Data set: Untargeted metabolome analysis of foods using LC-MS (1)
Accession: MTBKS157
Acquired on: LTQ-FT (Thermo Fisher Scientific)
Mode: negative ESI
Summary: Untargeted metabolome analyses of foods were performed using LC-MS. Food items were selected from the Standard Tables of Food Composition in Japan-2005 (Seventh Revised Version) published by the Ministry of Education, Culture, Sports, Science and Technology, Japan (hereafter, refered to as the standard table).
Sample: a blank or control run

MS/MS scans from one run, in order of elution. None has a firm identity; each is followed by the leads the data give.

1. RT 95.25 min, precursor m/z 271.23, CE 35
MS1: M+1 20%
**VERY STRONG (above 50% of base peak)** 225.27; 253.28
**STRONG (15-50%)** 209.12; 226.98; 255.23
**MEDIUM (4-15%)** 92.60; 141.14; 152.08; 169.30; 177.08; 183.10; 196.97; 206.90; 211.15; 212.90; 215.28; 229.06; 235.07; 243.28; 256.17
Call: Ion formula probably C16H31O3-. This spectrum alone may not be enough to confirm it.

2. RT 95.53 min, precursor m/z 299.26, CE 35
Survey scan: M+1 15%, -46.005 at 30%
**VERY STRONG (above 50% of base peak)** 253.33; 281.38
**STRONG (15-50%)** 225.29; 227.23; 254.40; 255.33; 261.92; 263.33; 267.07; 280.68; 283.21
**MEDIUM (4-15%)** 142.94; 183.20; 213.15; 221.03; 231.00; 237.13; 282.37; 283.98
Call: Ion formula probably C18H35O3-. This scan alone may not settle the call.

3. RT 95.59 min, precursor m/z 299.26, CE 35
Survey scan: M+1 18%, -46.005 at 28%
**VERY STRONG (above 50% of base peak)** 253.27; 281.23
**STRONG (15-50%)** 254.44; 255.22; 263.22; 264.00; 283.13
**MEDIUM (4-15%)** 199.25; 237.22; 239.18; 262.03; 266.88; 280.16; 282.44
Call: Ion formula probably C18H35O3-. This scan alone may not settle the call.

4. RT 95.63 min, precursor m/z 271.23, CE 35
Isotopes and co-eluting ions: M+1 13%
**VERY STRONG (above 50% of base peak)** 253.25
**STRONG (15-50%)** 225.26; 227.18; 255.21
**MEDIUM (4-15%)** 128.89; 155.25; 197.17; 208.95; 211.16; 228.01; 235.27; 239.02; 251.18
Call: Ion formula probably C16H31O3-. This spectrum alone may not be enough to confirm it.

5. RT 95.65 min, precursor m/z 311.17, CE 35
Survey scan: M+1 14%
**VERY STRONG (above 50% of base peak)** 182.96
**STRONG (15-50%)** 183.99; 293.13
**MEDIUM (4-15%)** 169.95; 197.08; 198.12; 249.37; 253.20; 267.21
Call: Ion formula probably C17H27O3S-. This spectrum alone may not be enough to confirm it.

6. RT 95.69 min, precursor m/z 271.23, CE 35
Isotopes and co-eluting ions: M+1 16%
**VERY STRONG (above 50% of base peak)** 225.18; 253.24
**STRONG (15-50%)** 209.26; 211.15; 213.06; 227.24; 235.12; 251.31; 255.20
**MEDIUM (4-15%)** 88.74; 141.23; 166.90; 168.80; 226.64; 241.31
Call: Ion formula probably C16H31O3-. This spectrum alone may not be enough to confirm it.

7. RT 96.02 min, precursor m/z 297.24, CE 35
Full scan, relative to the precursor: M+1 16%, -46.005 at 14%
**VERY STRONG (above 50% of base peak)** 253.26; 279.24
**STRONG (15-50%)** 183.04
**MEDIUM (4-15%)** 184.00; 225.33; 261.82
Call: Ion formula probably C18H33O3-. This spectrum alone may not be enough to confirm it.

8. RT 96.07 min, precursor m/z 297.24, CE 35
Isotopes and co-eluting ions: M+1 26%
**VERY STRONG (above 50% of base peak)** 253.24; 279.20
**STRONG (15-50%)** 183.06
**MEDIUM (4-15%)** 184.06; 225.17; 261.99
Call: Ion formula probably C18H33O3-. This spectrum alone may not be enough to confirm it.

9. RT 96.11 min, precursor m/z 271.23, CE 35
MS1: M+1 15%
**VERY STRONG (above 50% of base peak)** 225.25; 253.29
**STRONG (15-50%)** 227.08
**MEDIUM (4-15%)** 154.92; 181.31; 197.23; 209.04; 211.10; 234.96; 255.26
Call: Ion formula probably C16H31O3-. This spectrum alone may not be enough to confirm it.

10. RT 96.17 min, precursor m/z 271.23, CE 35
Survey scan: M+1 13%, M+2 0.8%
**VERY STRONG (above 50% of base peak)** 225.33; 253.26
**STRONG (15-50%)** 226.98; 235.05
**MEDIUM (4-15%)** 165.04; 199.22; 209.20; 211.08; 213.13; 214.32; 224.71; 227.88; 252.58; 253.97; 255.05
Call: Ion formula probably C16H31O3-. This spectrum alone may not be enough to confirm it.

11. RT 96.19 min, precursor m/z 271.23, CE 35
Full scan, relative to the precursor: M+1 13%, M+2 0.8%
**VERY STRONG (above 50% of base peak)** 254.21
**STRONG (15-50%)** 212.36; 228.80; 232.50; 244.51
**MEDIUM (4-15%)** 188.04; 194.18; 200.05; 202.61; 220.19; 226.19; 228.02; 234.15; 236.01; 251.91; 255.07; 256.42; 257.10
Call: Ion formula probably C16H31O3-. This spectrum alone may not be enough to confirm it.

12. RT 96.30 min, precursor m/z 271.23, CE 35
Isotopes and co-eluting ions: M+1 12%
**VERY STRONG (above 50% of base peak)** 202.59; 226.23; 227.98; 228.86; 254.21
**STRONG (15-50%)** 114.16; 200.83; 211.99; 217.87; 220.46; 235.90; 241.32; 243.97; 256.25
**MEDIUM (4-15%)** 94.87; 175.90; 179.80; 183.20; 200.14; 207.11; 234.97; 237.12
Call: Ion formula probably C16H31O3-. This spectrum alone may not be enough to confirm it.

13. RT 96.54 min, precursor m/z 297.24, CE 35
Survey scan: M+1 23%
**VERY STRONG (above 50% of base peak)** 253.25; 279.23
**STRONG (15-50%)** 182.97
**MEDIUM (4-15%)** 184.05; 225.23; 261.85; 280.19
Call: Ion formula probably C18H33O3-. This spectrum alone may not be enough to confirm it.

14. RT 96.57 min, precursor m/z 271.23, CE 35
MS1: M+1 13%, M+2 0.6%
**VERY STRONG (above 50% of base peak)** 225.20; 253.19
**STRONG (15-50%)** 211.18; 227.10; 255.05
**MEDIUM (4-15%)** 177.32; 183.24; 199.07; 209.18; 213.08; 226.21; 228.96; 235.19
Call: Ion formula probably C16H31O3-. This spectrum alone may not be enough to confirm it.

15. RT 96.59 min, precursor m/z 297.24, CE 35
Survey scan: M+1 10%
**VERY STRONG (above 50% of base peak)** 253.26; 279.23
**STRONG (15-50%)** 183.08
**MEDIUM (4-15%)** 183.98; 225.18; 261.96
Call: Ion formula probably C18H33O3-. This spectrum alone may not be enough to confirm it.
